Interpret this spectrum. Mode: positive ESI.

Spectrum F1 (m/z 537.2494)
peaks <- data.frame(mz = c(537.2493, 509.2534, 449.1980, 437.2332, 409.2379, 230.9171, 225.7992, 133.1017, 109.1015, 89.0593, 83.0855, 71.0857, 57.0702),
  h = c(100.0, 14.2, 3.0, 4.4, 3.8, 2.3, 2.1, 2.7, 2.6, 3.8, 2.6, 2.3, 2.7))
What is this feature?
Neutral losses: CO to 509.2534. Low-mass fragments fit 109.1015 C8H13+, 89.0593 C4H9O2+, 83.0855 C6H11+, 71.0857 C5H11+, 57.0702 C4H9+. Often a marker: 89.0593 (polyethylene glycol unit); isomers are possible. Candidate ion formulas, none certain: C32H33N4O4+ 0.21. It comes off at 7.7 min.

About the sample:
Source given for the study: environmental samples
MS platform: Q Exactive
Sample: method: C18 reversed-phase, positive mode, Q Exactive DDA
Study: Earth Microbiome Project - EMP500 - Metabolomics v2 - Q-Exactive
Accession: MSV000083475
